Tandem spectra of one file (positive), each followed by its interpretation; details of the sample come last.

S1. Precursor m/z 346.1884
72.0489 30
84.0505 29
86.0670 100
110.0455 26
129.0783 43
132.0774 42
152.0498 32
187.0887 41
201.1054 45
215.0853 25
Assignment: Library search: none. No formula scored well. Observed at 2.0 min.

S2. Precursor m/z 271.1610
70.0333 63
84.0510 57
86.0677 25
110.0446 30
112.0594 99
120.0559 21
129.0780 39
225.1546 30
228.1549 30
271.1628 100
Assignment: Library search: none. No formula scored well. Neutral losses: HNCO to 228.1549, CH2O2 to 225.1546. Observed at 1.7 min.

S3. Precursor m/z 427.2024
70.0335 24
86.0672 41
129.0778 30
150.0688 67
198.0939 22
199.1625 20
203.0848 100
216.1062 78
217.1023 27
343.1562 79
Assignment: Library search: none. No formula scored well. Observed at 1.8 min.

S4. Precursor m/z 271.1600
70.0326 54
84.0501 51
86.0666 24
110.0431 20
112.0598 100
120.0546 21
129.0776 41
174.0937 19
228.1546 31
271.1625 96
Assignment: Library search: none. No formula scored well. Neutral losses: HNCO to 228.1546. Observed at 1.6 min.

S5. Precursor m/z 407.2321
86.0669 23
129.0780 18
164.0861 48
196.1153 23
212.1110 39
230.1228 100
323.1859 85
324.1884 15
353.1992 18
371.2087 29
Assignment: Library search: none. No formula scored well. Neutral losses: 2 H2O to 371.2087, 3 H2O to 353.1992. Observed at 1.7 min.

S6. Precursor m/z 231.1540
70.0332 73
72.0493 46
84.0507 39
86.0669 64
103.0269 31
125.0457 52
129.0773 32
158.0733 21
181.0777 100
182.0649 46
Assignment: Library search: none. No formula scored well. Observed at 2.2 min.

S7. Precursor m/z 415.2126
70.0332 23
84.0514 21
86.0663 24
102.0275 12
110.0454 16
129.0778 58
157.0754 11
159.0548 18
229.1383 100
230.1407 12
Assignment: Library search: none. No formula scored well. By mass alone: 157.0754 C10H9N2+. Observed at 1.9 min.

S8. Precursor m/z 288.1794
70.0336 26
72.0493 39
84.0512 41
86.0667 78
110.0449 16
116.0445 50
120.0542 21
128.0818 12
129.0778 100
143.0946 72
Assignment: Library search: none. No formula scored well. By mass alone: 128.0818 C5H10N3O+. Observed at 1.8 min.

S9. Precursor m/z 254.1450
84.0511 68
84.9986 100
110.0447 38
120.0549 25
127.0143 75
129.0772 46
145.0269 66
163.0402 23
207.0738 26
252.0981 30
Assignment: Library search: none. No formula scored well. Observed at 2.2 min.

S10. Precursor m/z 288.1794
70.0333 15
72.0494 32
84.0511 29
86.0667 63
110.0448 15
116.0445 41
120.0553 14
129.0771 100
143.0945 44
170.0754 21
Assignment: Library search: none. No formula scored well. By mass alone: 120.0553 C6H6N3+. Observed at 2.0 min.

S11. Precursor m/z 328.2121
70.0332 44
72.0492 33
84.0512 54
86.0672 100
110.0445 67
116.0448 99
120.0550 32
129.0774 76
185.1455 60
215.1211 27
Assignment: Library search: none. No formula scored well. By mass alone: 120.0550 C6H6N3+. Observed at 2.3 min.

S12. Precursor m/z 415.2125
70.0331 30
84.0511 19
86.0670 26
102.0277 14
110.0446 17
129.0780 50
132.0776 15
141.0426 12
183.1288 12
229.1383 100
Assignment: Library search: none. No formula scored well. Observed at 1.8 min.

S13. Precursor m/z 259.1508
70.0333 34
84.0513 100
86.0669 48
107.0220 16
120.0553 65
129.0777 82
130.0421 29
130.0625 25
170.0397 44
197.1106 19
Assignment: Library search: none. No formula scored well. By mass alone: 120.0553 C6H6N3+. Observed at 1.8 min.

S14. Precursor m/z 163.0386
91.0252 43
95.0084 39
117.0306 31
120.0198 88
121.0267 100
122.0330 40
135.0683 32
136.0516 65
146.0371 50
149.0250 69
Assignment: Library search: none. No formula scored well. Neutral losses: C2H2O to 121.0267. Observed at 2.3 min.

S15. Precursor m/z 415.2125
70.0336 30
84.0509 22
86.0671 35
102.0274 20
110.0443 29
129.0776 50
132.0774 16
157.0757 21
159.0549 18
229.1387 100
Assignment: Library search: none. No formula scored well. By mass alone: 157.0757 C10H9N2+. Observed at 1.9 min.

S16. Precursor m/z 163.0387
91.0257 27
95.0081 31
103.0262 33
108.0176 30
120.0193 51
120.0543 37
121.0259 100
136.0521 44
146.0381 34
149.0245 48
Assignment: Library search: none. No formula scored well. Observed at 2.2 min.

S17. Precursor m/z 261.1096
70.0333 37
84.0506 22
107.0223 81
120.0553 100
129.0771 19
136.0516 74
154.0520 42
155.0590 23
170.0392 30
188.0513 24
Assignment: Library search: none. No formula scored well. By mass alone: 120.0553 C6H6N3+. Observed at 1.7 min.

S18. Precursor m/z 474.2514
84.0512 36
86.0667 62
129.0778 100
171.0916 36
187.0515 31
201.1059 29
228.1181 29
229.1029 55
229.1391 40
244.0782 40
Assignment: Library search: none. No formula scored well. By mass alone: 171.0916 C11H11N2+. Observed at 1.8 min.

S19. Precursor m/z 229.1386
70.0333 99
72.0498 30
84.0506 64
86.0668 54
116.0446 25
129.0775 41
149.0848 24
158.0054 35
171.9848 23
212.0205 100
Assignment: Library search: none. No formula scored well. Observed at 2.0 min.

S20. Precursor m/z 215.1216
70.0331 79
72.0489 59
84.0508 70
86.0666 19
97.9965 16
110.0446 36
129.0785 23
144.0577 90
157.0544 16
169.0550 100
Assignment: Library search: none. No formula scored well. Observed at 1.7 min.

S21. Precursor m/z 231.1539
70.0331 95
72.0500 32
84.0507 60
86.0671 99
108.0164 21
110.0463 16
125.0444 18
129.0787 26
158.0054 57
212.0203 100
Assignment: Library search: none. No formula scored well. Observed at 2.1 min.

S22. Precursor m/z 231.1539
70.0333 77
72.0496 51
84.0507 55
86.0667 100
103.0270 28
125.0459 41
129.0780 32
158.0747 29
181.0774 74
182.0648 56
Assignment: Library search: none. No formula scored well. Observed at 2.3 min.

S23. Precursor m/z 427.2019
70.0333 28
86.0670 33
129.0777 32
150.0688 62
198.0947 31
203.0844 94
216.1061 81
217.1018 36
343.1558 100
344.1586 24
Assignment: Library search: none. Tentative formulas, best first: C19H31N4O5S+ (82% of fragment height). Observed at 1.8 min.

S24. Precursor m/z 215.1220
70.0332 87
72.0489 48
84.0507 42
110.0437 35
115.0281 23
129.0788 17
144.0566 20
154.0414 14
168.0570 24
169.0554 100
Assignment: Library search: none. No formula scored well. Observed at 1.8 min.

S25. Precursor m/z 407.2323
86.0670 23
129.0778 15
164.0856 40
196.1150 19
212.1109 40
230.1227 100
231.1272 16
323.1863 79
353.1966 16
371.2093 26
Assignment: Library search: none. No formula scored well. Neutral losses: 2 H2O to 371.2093. Observed at 1.7 min.

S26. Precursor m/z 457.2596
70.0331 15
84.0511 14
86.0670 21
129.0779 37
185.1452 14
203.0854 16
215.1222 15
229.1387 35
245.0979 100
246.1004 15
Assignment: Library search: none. No formula scored well. Observed at 2.0 min.

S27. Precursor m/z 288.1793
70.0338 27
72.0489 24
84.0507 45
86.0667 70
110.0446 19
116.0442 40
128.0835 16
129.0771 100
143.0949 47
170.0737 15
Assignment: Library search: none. No formula scored well. Observed at 1.9 min.

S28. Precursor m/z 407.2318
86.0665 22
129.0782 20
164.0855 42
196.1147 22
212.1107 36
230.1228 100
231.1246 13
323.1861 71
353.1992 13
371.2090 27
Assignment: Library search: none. No formula scored well. Neutral losses: 2 H2O to 371.2090, 3 H2O to 353.1992. Observed at 1.7 min.

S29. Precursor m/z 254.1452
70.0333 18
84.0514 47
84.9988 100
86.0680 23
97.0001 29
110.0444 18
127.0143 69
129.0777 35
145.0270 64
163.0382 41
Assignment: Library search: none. No formula scored well. Observed at 2.2 min.

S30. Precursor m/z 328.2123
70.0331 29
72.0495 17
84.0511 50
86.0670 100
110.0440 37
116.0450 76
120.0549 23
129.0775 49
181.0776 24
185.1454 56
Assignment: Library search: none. No formula scored well. By mass alone: 120.0549 C6H6N3+. Observed at 2.1 min.

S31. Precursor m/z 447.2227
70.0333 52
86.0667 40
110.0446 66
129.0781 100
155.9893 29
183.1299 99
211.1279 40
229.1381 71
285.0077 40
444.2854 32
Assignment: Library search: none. No formula scored well. Observed at 1.7 min.

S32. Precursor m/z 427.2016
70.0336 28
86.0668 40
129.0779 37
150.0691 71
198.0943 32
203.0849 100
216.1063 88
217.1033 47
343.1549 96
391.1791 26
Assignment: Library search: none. Tentative formulas, best first: C19H31N4O5S+ (83% of fragment height). Neutral losses: 2 H2O to 391.1791. Observed at 1.7 min.

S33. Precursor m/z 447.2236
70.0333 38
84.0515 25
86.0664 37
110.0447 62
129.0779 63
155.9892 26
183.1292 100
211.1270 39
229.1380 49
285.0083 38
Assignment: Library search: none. No formula scored well. Observed at 1.7 min.

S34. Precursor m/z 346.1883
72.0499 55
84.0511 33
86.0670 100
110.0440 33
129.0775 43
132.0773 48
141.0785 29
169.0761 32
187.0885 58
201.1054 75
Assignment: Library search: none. No formula scored well. Observed at 2.0 min.

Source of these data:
Mass spectrometer: impact HD
Preparation in this study: Culture on ISP2 agar 4 days, extracted with 50% MeOH/water, freeze-dried and resuspended; UltiMate 3000 UPLC, Kinetex 1.7 um C18 column, Bruker Maxis Impact Q-TOF, ESI positive.
Medium: ISP2 agar
Method: C18 reversed phase, positive ESI, Q-TOF (impact HD)
Extract: 50% methanol in water
Run type: medium control
Dataset: Amycolatopsis sp AA4 - small dataset
